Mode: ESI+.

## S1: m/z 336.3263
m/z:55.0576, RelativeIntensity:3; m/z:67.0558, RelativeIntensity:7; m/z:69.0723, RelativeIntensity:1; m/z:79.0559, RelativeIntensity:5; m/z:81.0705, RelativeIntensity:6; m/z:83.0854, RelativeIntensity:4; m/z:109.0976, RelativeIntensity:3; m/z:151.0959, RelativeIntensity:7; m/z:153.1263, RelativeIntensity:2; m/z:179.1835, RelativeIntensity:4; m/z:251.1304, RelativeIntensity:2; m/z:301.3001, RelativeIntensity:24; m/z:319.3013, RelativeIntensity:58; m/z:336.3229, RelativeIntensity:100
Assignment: Composition C22H42NO+; not identified further. A better scan would help confirm this. Observed at 4.3 min.
Assigned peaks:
- 81.0705 C6H9+
- 83.0854 C6H11+
- 319.3013 C22H39O+
- 336.3229 C22H42NO+ (precursor)

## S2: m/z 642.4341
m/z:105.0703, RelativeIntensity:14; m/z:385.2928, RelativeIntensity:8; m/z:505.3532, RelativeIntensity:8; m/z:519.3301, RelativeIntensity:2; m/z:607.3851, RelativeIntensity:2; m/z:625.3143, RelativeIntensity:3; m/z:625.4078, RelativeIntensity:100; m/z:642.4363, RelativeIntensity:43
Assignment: Ion formula probably C38H60NO7+. Observed at 5.0 min.
Structure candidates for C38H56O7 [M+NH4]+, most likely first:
- CCCCCCCCCCCCCCCC(=O)OCC(O)C1OC(c2ccc(C)cc2)OC2COC(c3ccc(C)cc3)OC21 (in silico) (0.10)
- none of these (0.90)
Assigned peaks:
- 105.0703 C8H9+
- 385.2928 C22H41O5+
- 505.3532 C30H49O6+
- 625.4078 C38H57O7+
- 642.4363 C38H60NO7+ (precursor)

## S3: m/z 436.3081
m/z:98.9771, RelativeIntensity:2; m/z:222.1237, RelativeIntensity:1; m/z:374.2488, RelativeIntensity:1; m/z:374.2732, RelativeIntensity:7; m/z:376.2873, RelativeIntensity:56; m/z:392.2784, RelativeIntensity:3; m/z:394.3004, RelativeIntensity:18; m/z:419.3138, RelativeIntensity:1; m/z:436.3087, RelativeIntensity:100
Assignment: Formula candidates: C22H46NO5S+ (78% of fragment height). Precursor loses C2H2O to 394.3004, C2H4O2 to 376.2873. Observed at 4.5 min.

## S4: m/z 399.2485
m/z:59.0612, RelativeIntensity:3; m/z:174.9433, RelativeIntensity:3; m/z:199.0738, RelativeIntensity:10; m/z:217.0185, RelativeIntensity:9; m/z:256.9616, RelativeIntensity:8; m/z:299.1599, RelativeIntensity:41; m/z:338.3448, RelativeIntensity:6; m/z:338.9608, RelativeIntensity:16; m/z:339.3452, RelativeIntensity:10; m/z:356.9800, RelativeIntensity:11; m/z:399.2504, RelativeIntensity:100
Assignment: Tri(butoxyethyl)phosphate, CCCCOCCOP(=O)(OCCOCCCC)OCCOCCCC or a close isomer (C18H39O7P, [M+H]+). Observed at 4.5 min.

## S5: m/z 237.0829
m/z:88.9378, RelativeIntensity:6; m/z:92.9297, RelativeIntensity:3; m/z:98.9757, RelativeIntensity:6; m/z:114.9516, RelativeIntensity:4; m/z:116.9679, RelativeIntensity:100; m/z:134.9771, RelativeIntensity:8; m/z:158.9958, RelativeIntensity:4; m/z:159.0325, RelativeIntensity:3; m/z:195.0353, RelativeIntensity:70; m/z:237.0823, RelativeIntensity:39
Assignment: Likely calcium adduct ion: CaC8H21O3S+. Observed at 5.1 min.

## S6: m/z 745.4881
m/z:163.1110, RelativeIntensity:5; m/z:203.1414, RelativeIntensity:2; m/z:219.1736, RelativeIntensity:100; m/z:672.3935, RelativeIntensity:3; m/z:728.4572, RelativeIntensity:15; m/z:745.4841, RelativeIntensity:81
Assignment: [M+NH4]+ of C44H61N3O6; best candidate, uncertain: CC(C)(C)c1cc(Cn2c(=O)n(Cc3cc(C(C)(C)C)c(O)c(C(C)(C)C)c3)c(=O)n(Cc3cc(C(C)(C)C)c(O)c(C(C)(C)C)c3)c2=O)ccc1O. Likely class: Benzene and substituted derivatives. Observed at 4.3 min.
Structure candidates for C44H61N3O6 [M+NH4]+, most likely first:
- CC(C)(C)c1cc(Cn2c(=O)n(Cc3cc(C(C)(C)C)c(O)c(C(C)(C)C)c3)c(=O)n(Cc3cc(C(C)(C)C)c(O)c(C(C)(C)C)c3)c2=O)ccc1O (0.67)
- none of these (0.33)
Assigned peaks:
- 163.1110 C11H15O+
- 219.1736 C15H23O+
- 728.4572 C44H62N3O6+
- 745.4841 C44H65N4O6+ (precursor)

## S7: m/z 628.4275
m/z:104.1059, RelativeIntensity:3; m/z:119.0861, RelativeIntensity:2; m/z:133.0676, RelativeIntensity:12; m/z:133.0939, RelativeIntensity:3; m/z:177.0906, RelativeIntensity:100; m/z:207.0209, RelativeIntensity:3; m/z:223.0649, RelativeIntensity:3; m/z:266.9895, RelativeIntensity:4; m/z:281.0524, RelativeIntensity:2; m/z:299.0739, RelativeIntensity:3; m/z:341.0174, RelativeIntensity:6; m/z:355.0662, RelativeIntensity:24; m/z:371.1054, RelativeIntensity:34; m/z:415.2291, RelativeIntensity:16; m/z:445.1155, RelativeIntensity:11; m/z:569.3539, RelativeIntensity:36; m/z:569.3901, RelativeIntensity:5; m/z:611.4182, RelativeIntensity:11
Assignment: C32H64NNaO7P+; most likely C32H64NO7P as [M+Na]+. No structure assigned. Likely class: Glycerophospholipids. A better scan would help confirm this. Observed at 4.3 min.
Assigned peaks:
- 177.0906 C11H13O2+
- 569.3539 C29H55NaO7P+
- 569.3901 C30H59NaO6P+

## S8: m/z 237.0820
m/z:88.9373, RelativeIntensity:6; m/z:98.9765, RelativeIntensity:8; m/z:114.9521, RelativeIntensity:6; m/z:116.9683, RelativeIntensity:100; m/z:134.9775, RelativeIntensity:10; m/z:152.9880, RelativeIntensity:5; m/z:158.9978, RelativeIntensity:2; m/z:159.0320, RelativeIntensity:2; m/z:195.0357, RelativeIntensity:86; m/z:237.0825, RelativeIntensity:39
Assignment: Likely calcium adduct ion: CaC8H21O3S+. Observed at 4.4 min.

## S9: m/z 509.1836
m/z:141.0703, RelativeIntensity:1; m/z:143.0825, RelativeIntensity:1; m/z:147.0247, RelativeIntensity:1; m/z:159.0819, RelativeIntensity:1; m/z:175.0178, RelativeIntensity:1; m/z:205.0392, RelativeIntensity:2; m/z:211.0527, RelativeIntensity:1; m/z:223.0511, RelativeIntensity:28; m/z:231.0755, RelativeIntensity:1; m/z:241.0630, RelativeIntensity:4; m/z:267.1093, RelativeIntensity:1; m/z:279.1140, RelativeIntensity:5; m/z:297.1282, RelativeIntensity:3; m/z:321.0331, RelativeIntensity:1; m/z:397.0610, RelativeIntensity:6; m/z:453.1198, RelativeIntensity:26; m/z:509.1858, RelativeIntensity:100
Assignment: Reads as metal adduct ion. Observed at 4.8 min.

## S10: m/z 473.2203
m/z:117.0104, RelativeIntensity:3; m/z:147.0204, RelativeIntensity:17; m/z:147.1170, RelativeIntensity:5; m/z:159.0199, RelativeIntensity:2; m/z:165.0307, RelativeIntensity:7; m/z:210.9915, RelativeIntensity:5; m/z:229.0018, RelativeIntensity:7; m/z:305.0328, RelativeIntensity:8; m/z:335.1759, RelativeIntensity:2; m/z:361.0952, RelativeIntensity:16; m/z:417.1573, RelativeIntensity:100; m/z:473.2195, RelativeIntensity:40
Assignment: Formula candidates: C23H39O6P2+ (97% of fragment height). Precursor loses C4H8 to 417.1573. Fragments with one fitting formula: 147.1170 C11H15+. Observed at 4.7 min.

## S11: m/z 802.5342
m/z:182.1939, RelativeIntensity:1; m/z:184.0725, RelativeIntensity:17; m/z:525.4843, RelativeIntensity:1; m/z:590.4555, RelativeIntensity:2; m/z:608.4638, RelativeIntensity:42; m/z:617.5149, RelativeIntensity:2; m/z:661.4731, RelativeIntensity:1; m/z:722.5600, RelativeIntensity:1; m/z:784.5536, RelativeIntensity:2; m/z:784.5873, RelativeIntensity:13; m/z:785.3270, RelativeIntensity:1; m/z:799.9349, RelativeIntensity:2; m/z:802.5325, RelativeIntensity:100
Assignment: Probably PC 38:8, C46H76NO8P, as [M+H]+. Observed at 5.0 min.
Assigned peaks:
- 184.0725 C5H15NO4P+
- 617.5149 C39H69O5+
- 802.5325 C46H77NO8P+ (precursor)

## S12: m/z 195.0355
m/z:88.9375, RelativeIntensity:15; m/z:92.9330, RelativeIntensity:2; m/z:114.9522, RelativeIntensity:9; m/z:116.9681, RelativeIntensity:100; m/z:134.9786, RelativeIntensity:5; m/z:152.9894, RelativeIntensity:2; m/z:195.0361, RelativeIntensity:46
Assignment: Reads as inorganic or metal-containing ion. Observed at 5.1 min.

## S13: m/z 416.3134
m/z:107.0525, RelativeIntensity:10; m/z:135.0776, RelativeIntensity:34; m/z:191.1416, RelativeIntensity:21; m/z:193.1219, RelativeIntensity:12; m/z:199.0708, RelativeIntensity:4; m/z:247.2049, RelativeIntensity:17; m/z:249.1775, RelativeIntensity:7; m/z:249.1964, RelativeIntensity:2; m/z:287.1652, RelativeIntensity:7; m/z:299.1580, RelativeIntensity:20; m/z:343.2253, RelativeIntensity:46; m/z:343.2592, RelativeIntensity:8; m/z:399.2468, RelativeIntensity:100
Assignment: Composition C26H42NO3+; not identified further. A better scan would help confirm this. Observed at 4.4 min.

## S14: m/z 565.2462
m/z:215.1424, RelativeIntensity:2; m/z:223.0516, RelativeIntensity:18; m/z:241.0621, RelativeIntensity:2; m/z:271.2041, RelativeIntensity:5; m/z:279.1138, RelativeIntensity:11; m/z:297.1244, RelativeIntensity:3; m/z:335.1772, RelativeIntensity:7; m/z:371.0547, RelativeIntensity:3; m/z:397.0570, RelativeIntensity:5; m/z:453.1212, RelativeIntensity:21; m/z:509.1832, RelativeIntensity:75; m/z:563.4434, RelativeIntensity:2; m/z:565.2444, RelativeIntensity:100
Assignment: Ion formula probably C29H43O7P2+. Observed at 4.8 min.
Assigned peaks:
- 223.0516 C11H12O3P+
- 271.2041 C19H27O+
- 397.0570 C17H19O7P2+
- 453.1212 C21H27O7P2+
- 509.1832 C25H35O7P2+
- 565.2444 C29H43O7P2+ (precursor)

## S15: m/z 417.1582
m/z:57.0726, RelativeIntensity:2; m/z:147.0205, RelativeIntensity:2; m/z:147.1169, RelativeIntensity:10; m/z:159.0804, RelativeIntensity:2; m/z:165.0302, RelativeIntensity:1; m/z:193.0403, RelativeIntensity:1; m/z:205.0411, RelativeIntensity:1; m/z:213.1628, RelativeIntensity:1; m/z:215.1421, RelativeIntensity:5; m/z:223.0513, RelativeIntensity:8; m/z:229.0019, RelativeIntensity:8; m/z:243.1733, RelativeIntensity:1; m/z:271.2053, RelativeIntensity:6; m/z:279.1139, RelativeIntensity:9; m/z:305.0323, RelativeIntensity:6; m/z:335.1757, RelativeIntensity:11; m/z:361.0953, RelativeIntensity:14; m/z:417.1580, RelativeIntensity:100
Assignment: [M+H]+ of C19H30O6P2, probably CC(C)(C)c1ccc(OP2OCC3(COP(O)OC3)CO2)c(C(C)(C)C)c1. Likely class: Benzene and substituted derivatives. Observed at 4.7 min.
Structure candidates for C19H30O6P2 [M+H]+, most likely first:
- CC(C)(C)c1ccc(OP2OCC3(COP(O)OC3)CO2)c(C(C)(C)C)c1 (0.79)
- none of these (0.21)
Assigned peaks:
- 147.0205 C5H8O3P+
- 147.1169 C11H15+
- 159.0804 C11H11O+
- 213.1628 C16H21+
- 215.1421 C15H19O+
- 223.0513 C11H12O3P+
- 229.0019 C5H11O6P2+ (piece *OP1OCC2(COP(O)OC2)CO1)
- 243.1733 C17H23O+
- 279.1139 C15H20O3P+
- 305.0323 C11H15O6P2+
- 335.1757 C19H28O3P+
- 361.0953 C15H23O6P2+
- 417.1580 C19H31O6P2+ (precursor)

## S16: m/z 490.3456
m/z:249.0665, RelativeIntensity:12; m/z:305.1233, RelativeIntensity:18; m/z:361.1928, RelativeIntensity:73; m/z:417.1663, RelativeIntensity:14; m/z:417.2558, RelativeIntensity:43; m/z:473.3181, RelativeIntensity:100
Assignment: Ion formula probably C29H49NO3P+. Observed at 4.7 min.
Structure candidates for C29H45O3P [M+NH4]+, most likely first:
- bis(2,4-ditert-butylphenyl) methyl phosphite, COP(Oc1ccc(C(C)(C)C)cc1C(C)(C)C)Oc1ccc(C(C)(C)C)cc1C(C)(C)C (0.30)
- CC(C)(C)c1ccc(OP(C)(=O)Oc2ccc(C(C)(C)C)cc2C(C)(C)C)c(C(C)(C)C)c1 (0.11)
- none of these (0.59)
Assigned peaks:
- 249.0665 C13H14O3P+
- 361.1928 C21H30O3P+
- 417.2558 C25H38O3P+
- 473.3181 C29H46O3P+

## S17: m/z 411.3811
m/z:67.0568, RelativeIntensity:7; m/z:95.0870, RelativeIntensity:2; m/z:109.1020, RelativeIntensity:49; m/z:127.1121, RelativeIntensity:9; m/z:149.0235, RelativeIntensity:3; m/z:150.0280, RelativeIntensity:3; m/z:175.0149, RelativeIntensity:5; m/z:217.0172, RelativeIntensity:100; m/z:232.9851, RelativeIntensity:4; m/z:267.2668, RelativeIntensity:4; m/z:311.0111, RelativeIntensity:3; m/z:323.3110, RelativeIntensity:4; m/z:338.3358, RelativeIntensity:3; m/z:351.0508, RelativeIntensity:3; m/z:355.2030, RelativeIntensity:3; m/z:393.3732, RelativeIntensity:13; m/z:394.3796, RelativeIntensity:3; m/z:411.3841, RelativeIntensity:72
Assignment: Ion formula probably C26H51O3+. Observed at 4.6 min.

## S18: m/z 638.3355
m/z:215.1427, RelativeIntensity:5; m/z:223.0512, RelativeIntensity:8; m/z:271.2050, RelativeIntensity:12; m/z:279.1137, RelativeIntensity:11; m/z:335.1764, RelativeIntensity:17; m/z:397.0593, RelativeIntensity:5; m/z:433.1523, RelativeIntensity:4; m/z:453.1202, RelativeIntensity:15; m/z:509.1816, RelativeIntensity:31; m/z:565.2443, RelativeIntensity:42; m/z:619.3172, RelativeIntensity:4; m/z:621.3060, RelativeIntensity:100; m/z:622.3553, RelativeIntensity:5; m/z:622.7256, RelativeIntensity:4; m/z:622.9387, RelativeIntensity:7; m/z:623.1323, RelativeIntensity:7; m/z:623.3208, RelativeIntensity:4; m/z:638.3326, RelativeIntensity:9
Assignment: Ion formula probably C33H54NO7P2+. Observed at 4.8 min.
Structure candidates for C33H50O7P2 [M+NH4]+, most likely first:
- CC(C)(C)c1ccc(OP2OCC3(CO2)COP(=O)(Oc2ccc(C(C)(C)C)cc2C(C)(C)C)OC3)c(C(C)(C)C)c1 (0.39)
- none of these (0.61)
Assigned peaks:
- 215.1427 C15H19O+
- 223.0512 C11H12O3P+
- 271.2050 C19H27O+
- 397.0593 C17H19O7P2+
- 453.1202 C21H27O7P2+
- 509.1816 C25H35O7P2+
- 565.2443 C29H43O7P2+
- 621.3060 C33H51O7P2+
- 638.3326 C33H54NO7P2+ (precursor)

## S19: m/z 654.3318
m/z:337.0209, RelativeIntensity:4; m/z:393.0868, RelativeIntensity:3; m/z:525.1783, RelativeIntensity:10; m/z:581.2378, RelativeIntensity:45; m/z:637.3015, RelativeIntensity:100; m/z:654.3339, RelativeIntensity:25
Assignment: Ion formula probably C33H54NO8P2+. A better scan would help confirm this. Observed at 4.4 min.
Structure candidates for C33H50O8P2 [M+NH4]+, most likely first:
- CC(C)(C)c1ccc(OP2(=O)OCC3(CO2)COP(=O)(Oc2ccc(C(C)(C)C)cc2C(C)(C)C)OC3)c(C(C)(C)C)c1 (0.39)
- none of these (0.61)
Assigned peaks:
- 525.1783 C25H35O8P2+
- 637.3015 C33H51O8P2+
- 654.3339 C33H54NO8P2+ (precursor)

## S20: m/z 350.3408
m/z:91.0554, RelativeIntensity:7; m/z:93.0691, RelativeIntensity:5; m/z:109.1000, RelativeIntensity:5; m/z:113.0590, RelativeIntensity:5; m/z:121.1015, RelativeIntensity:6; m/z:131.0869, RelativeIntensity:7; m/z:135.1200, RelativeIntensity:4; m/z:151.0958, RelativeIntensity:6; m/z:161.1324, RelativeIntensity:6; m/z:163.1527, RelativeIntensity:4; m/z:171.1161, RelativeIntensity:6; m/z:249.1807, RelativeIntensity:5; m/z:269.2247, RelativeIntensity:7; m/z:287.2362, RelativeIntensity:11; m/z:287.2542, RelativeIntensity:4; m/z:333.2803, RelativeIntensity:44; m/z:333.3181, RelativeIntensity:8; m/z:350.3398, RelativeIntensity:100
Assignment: Ion formula probably C23H44NO+. The call may need more than this one scan. Observed at 4.5 min.

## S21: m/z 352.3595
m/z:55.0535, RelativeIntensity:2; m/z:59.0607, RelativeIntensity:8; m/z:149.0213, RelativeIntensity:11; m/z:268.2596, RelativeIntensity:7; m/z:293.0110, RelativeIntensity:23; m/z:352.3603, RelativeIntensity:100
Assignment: Fragments with one fitting formula: 59.0607 C2H7N2+, 55.0535 C4H7+. Observed at 5.1 min.

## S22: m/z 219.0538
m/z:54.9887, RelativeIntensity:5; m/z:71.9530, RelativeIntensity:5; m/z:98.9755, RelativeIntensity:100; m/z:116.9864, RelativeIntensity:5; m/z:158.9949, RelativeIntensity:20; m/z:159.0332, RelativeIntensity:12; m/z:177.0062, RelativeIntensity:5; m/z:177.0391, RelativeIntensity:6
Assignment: Reads as metal adduct ion. Observed at 4.4 min.

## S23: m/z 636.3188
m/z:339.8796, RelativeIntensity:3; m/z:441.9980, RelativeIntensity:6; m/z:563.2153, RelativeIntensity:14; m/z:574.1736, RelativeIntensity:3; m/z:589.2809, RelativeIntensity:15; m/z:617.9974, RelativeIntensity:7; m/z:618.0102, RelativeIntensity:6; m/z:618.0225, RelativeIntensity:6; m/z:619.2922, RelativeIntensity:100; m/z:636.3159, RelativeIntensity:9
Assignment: Formula candidates: C38H46F3NO2P+ (54% of fragment height); C39H46ClF3NO+ (54% of fragment height). Precursor loses NH3 to 619.2922. Observed at 4.4 min.

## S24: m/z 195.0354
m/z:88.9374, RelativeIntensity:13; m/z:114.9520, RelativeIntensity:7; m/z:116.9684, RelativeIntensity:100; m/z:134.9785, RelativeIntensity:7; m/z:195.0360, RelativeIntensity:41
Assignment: Reads as inorganic or metal-containing ion. Observed at 4.4 min.

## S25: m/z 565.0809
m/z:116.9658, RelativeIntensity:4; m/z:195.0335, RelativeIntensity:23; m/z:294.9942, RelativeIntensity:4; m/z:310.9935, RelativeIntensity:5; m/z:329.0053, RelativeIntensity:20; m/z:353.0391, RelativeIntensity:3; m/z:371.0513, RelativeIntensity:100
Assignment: Formula candidates: C16H27N2O16P2+ (100% of fragment height). Observed at 4.3 min.

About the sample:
Run type: pooled QC
Method: positive ion mode
Study: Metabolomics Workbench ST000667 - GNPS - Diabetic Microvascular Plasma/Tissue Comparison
